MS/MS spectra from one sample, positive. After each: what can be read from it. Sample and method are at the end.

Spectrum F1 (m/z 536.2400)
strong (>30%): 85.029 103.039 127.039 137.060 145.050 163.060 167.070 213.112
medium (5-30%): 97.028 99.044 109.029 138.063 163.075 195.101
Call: Small ions: 103.039 C4H7O3+, 85.029 C4H5O2+. No formula scored well. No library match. Observed at 2.2 min.

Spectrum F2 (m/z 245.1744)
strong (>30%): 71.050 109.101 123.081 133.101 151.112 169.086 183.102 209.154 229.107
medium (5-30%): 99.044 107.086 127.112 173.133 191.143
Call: C13H25O4+; most likely C13H24O4 as [M+H]+. No structure assigned. Estimated probability 0.92. Observed at 2.2 min.
Assigned peaks: 71.050 = C4H7O+ | 99.044 = C5H7O2+ | 107.086 = C8H11+ | 109.101 = C8H13+ | 127.112 = C8H15O+ | 151.112 = C10H15O+ (C3H10O3 lost) | 173.133 = C13H17+ (H8O4 lost) | 183.102 = C10H15O3+ (C3H10O lost) | 191.143 = C13H19O+ (3 H2O lost) | 209.154 = C13H21O2+ (2 H2O lost)

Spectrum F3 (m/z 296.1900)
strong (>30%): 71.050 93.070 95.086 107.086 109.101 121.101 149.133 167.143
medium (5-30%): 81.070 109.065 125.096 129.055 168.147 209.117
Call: Small ions: 149.133 C11H17+, 109.101 C8H13+, 107.086 C8H11+, 95.086 C7H11+, 93.070 C7H9+, 81.070 C6H9+, 71.050 C4H7O+. Tentative formulas, best first: C13H30NO4S+ 0.12. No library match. Observed at 3.0 min.

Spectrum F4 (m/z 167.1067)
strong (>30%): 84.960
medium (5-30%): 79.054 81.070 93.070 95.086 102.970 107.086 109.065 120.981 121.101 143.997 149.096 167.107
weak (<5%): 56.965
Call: C10H15O2+; most likely C10H14O2 as [M+H]+. No structure assigned. Some main peaks are unassigned, so the spectrum may be mixed. Observed at 3.2 min.

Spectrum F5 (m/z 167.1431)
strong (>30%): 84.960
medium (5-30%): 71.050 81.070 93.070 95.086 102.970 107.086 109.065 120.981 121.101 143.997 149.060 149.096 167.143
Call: C11H19O+; most likely C11H18O as [M+H]+. No structure assigned. Some main peaks are unassigned, so the spectrum may be mixed. Observed at 3.7 min.

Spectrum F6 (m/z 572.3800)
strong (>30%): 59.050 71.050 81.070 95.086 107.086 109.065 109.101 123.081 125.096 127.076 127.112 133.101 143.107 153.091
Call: [M+NH4]+ of C30H50O9; a weak lead is CC(CCC(=O)O)C1CCC2C3CCC4CC(OC5OC(CO)C(O)C(O)C5O)CCC4(C)C3CC(O)C12C or something close to it. Likely class: Steroids and steroid derivatives. This scan alone may not settle the call. Estimated probability 0.51. Observed at 4.2 min.
Assigned peaks: 59.050 = C3H7O+ | 71.050 = C4H7O+ | 81.070 = C6H9+ | 95.086 = C7H11+ | 107.086 = C8H11+ | 109.065 = C7H9O+ | 109.101 = C8H13+ | 127.076 = C7H11O2+ | 127.112 = C8H15O+ | 143.107 = C8H15O2+
Structure candidates for C30H50O9 [M+NH4]+, most likely first: 0.19 CC(CCC(=O)O)C1CCC2C3CCC4CC(OC5OC(CO)C(O)C(O)C5O)CCC4(C)C3CC(O)C12C | 0.08 CC(CCC(=O)O)C1CCC2C3CC(OC4OC(CO)C(O)C(O)C4O)C4CC(O)CCC4(C)C3CCC12C | 0.06 chenodeoxycholic acid-3-O-glucoside, CC(CCC(=O)O)C1CCC2C3C(O)CC4CC(OC5OC(CO)C(O)C(O)C5O)CCC4(C)C3CCC12C | 0.67 other

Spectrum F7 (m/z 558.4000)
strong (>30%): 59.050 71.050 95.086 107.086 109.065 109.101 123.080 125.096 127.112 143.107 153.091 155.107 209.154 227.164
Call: Tentative formulas, best first: C30H56NO8+ 0.67. Under C30H56NO8+: main product ions: 227.164 C13H23O3+, 209.154 C13H21O2+, 155.107 C9H15O2+, 143.107 C8H15O2+, 127.112 C8H15O+, 109.101 C8H13+, 109.065 C7H9O+, 107.086 C8H11+, 95.086 C7H11+, 71.050 C4H7O+, 59.050 C3H7O+. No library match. Observed at 4.3 min.

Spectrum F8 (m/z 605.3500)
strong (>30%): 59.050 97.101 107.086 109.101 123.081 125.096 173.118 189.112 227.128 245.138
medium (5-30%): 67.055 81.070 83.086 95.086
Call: Ion formula probably C30H53O12+. Estimated probability 0.51. Observed at 4.6 min.
Assigned peaks: 59.050 = C3H7O+ | 67.055 = C5H7+ | 81.070 = C6H9+ | 83.086 = C6H11+ | 95.086 = C7H11+ | 97.101 = C7H13+ | 107.086 = C8H11+ | 109.101 = C8H13+ | 173.118 = C9H17O3+ | 189.112 = C9H17O4+ | 227.128 = C12H19O4+ | 245.138 = C12H21O5+

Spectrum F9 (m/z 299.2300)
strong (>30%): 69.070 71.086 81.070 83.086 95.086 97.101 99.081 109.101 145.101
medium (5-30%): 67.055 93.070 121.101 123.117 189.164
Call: Small ions: 97.101 C7H13+, 95.086 C7H11+, 93.070 C7H9+, 83.086 C6H11+, 81.070 C6H9+, 71.086 C5H11+, 69.070 C5H9+, 67.055 C5H7+. No formula scored well. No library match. Observed at 4.6 min.

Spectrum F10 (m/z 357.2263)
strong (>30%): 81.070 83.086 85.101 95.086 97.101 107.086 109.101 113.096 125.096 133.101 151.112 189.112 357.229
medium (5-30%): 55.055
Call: Ion formula probably C19H33O6+. Another ion of the same compound would help confirm this. Estimated probability 0.74. Observed at 4.8 min.
Assigned peaks: 55.055 = C4H7+ | 81.070 = C6H9+ | 83.086 = C6H11+ | 85.101 = C6H13+ | 95.086 = C7H11+ | 97.101 = C7H13+ | 107.086 = C8H11+ | 109.101 = C8H13+ | 113.096 = C7H13O+ | 151.112 = C10H15O+ | 189.112 = C9H17O4+ | 357.229 = precursor

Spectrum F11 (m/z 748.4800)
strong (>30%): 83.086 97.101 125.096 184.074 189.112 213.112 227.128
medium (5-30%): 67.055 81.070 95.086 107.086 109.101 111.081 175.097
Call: Small ions: 109.101 C8H13+, 107.086 C8H11+, 97.101 C7H13+, 95.086 C7H11+, 83.086 C6H11+, 81.070 C6H9+, 67.055 C5H7+. Tentative formulas, best first: C45H66NO8+ 0.10. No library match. Observed at 5.0 min.

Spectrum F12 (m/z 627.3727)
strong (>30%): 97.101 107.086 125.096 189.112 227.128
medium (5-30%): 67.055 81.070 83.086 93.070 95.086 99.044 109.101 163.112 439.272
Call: Small ions: 109.101 C8H13+, 107.086 C8H11+, 97.101 C7H13+, 95.086 C7H11+, 93.070 C7H9+, 83.086 C6H11+, 81.070 C6H9+, 67.055 C5H7+. Tentative formulas, best first: C33H55O11+ 0.38. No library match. Observed at 5.0 min.

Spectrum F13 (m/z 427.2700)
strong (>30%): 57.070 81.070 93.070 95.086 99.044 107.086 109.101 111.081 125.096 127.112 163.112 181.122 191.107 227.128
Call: Ion formula probably C23H39O7+. Possibly formed in the source. Estimated probability 0.63. Observed at 5.1 min.
Assigned peaks: 57.070 = C4H9+ | 81.070 = C6H9+ | 93.070 = C7H9+ | 95.086 = C7H11+ | 99.044 = C5H7O2+ | 107.086 = C8H11+ | 109.101 = C8H13+ | 111.081 = C7H11O+ | 127.112 = C8H15O+ | 163.112 = C11H15O+ | 181.122 = C11H17O2+ | 191.107 = C12H15O2+ | 227.128 = C12H19O4+

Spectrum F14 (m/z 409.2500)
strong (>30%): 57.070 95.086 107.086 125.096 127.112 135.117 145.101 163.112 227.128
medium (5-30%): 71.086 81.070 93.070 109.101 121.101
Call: Small ions: 145.101 C11H13+, 135.117 C10H15+, 109.101 C8H13+, 107.086 C8H11+, 95.086 C7H11+, 93.070 C7H9+, 81.070 C6H9+, 71.086 C5H11+, 57.070 C4H9+. Tentative formulas, best first: C23H38O4P+ 0.23. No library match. Observed at 5.2 min.

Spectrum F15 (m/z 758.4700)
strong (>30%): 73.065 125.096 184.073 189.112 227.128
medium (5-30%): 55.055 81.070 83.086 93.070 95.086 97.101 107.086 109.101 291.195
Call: Small ions: 109.101 C8H13+, 107.086 C8H11+, 97.101 C7H13+, 95.086 C7H11+, 93.070 C7H9+, 83.086 C6H11+, 81.070 C6H9+, 73.065 C4H9O+, 55.055 C4H7+. No formula scored well. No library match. Observed at 5.2 min.

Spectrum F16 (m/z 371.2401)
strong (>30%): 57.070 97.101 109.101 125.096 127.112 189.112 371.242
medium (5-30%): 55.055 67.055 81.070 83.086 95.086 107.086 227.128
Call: Ion formula probably C20H35O6+. Estimated probability 0.88. Observed at 5.3 min.
Assigned peaks: 55.055 = C4H7+ | 57.070 = C4H9+ | 67.055 = C5H7+ | 81.070 = C6H9+ | 83.086 = C6H11+ | 95.086 = C7H11+ | 97.101 = C7H13+ | 107.086 = C8H11+ | 109.101 = C8H13+ | 127.112 = C8H15O+ | 189.112 = C9H17O4+ | 227.128 = C12H19O4+ | 371.242 = precursor

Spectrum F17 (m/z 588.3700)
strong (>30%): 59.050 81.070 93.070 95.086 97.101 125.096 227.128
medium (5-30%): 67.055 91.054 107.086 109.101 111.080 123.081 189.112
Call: C30H54NO10+; most likely C30H50O10 as [M+NH4]+. No structure assigned. Estimated probability 0.83. Observed at 5.4 min.
Assigned peaks: 59.050 = C3H7O+ | 67.055 = C5H7+ | 81.070 = C6H9+ | 91.054 = C7H7+ | 93.070 = C7H9+ | 95.086 = C7H11+ | 97.101 = C7H13+ | 107.086 = C8H11+ | 109.101 = C8H13+ | 111.080 = C7H11O+ | 189.112 = C9H17O4+ | 227.128 = C12H19O4+

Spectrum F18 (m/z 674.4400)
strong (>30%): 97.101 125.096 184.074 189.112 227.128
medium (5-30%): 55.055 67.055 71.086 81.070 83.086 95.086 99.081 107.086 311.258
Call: Tentatively the lipid PS O-29:3 (C35H64NO9P, [M+H]+). Estimated probability 0.58. Observed at 5.4 min.
Assigned peaks: 55.055 = C4H7+ | 67.055 = C5H7+ | 71.086 = C5H11+ | 81.070 = C6H9+ | 83.086 = C6H11+ | 95.086 = C7H11+ | 97.101 = C7H13+ | 99.081 = C6H11O+ | 107.086 = C8H11+ | 184.074 = C5H15NO4P+ | 189.112 = C9H17O4+ | 227.128 = C12H19O4+ | 311.258 = C19H35O3+

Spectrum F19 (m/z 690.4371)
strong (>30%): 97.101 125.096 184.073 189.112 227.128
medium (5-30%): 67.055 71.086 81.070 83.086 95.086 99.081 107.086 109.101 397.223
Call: Small ions: 109.101 C8H13+, 107.086 C8H11+, 97.101 C7H13+, 95.086 C7H11+, 83.086 C6H11+, 81.070 C6H9+, 71.086 C5H11+, 67.055 C5H7+. Tentative formulas, best first: C35H65NO10P+ 0.13. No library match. Observed at 5.4 min.

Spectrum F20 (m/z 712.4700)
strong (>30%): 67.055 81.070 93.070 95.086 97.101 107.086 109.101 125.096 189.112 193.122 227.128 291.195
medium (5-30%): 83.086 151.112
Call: Small ions: 109.101 C8H13+, 107.086 C8H11+, 97.101 C7H13+, 95.086 C7H11+, 93.070 C7H9+, 83.086 C6H11+, 81.070 C6H9+, 67.055 C5H7+. Tentative formulas, best first: C42H67NO6P+ 0.16. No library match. Observed at 5.5 min.

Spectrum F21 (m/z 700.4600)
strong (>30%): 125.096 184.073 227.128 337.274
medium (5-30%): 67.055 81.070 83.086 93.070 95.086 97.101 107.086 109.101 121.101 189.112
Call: Small ions: 109.101 C8H13+, 107.086 C8H11+, 97.101 C7H13+, 95.086 C7H11+, 93.070 C7H9+, 83.086 C6H11+, 81.070 C6H9+, 67.055 C5H7+. No formula scored well. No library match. Observed at 5.5 min.

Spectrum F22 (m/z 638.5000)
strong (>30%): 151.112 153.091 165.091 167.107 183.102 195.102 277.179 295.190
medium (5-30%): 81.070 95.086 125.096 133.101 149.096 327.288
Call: Ion formula probably C37H68NO7+. Estimated probability 0.59. Observed at 5.9 min.
Assigned peaks: 81.070 = C6H9+ | 95.086 = C7H11+ | 151.112 = C10H15O+ | 165.091 = C10H13O2+ | 167.107 = C10H15O2+ | 183.102 = C10H15O3+ | 195.102 = C11H15O3+ | 277.179 = C17H25O3+ | 295.190 = C17H27O4+ | 327.288 = C20H39O3+

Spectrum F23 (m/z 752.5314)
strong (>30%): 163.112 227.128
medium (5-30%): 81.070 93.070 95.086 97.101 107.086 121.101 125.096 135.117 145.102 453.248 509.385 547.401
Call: Ion formula probably C42H74NO10+. Estimated probability 0.73. Observed at 6.0 min.
Assigned peaks: 81.070 = C6H9+ | 93.070 = C7H9+ | 95.086 = C7H11+ | 97.101 = C7H13+ | 107.086 = C8H11+ | 135.117 = C10H15+ | 145.102 = C11H13+ | 163.112 = C11H15O+ | 227.128 = C12H19O4+ | 453.248 = C24H37O8+ | 509.385 = C30H53O6+ | 547.401 = C33H55O6+
Structure candidates for C42H70O10 [M+NH4]+, most likely first: 0.21 17-Epi-deoxy(O-8)-salinomycin, CCC(C(=O)O)C1CCC(C)C(C(C)C(O)C(C)C(=O)C(CC)C2OC3(C=CCC4(CCC(C)(C5CCC(O)(CC)C(C)O5)O4)O3)C(C)CC2C)O1 | 0.10 CCC(C=O)C1CCC(C)C(C(C)C(O)C(C)C(=O)C(CC)C2OC3(C=CC(O)C4(CCC(C)(C5CCC(O)(CC)C(C)O5)O4)O3)C(C)CC2C)O1 | 0.03 CCC(C(=O)O)C1CCC(C)C(C(C)CC(C)C(=O)C(CC)C2OC3(OC4(C=CC3O)CCC(C)(C3CCC(O)(CC)C(C)O3)O4)C(C)CC2C)O1 | 0.66 other

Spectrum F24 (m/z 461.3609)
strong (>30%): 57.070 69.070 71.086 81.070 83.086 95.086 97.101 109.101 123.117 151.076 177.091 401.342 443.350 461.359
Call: Losses from the precursor: H2O to 443.350. Tentative formulas, best first: C29H49O4+ 0.77; C24H49N2O6+ 0.15. Under C29H49O4+: main product ions: 443.350 C29H47O3+, 401.342 C27H45O2+, 177.091 C11H13O2+, 151.076 C9H11O2+, 123.117 C9H15+, 109.101 C8H13+, 97.101 C7H13+, 95.086 C7H11+, 83.086 C6H11+, 81.070 C6H9+, 71.086 C5H11+, 69.070 C5H9+, 57.070 C4H9+. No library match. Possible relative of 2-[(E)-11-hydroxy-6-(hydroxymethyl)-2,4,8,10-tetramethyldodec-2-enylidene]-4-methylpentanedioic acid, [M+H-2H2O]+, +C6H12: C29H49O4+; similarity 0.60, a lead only. Observed at 6.0 min.

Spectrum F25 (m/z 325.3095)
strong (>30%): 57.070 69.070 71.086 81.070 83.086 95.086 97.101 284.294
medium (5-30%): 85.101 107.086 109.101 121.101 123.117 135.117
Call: Ion formula C21H41O2+; adduct and structure open. Likely class: Fatty Acyls. Estimated probability 1.00. Observed at 6.0 min.
Assigned peaks: 57.070 = C4H9+ | 69.070 = C5H9+ | 71.086 = C5H11+ | 81.070 = C6H9+ | 83.086 = C6H11+ | 85.101 = C6H13+ | 95.086 = C7H11+ | 97.101 = C7H13+ | 107.086 = C8H11+ | 109.101 = C8H13+ | 123.117 = C9H15+ | 135.117 = C10H15+

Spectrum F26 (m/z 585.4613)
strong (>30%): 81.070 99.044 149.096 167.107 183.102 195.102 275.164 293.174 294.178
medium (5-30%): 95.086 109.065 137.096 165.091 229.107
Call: Small ions: 95.086 C7H11+, 81.070 C6H9+. Tentative formulas, best first: C36H61N2O4+ 0.34. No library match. Observed at 6.0 min.

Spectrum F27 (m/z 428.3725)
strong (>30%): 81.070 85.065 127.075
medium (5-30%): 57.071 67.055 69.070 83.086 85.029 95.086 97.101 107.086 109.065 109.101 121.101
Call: Tentative formulas, best first: C25H50NO4+ 0.88. Under C25H50NO4+: peaks explained: 127.075 C7H11O2+, 109.101 C8H13+, 109.065 C7H9O+, 107.086 C8H11+, 97.101 C7H13+, 95.086 C7H11+, 85.065 C5H9O+, 85.029 C4H5O2+, 83.086 C6H11+, 81.070 C6H9+, 69.070 C5H9+, 67.055 C5H7+, 57.071 C4H9+. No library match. Observed at 6.2 min.

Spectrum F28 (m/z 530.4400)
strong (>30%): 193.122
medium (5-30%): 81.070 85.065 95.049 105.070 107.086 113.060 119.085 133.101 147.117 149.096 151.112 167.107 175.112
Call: C30H60NO6+; most likely C30H56O6 as [M+NH4]+. No structure assigned. Estimated probability 0.72. Observed at 6.2 min.
Assigned peaks: 81.070 = C6H9+ | 85.065 = C5H9O+ | 95.049 = C6H7O+ | 105.070 = C8H9+ | 107.086 = C8H11+ | 113.060 = C6H9O2+ | 119.085 = C9H11+ | 147.117 = C11H15+ | 151.112 = C10H15O+ | 167.107 = C10H15O2+ | 175.112 = C12H15O+ | 193.122 = C12H17O2+

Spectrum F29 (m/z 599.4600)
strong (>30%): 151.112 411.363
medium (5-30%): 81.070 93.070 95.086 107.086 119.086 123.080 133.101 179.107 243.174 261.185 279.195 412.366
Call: Small ions: 119.086 C9H11+, 107.086 C8H11+, 95.086 C7H11+, 93.070 C7H9+, 81.070 C6H9+. No formula scored well. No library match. Observed at 6.7 min.

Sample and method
Species: Homo sapiens
Instrument: Q Exactive
Preparation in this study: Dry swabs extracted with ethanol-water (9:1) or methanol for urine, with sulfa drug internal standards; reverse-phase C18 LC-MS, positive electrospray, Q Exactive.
Method: C18 positive ESI, Q Exactive
Clinical group: healthy
Extract: ethanol-water (9:1)
Material: oral cavity
Project: Amerindians UrbanizationGradient
Accession: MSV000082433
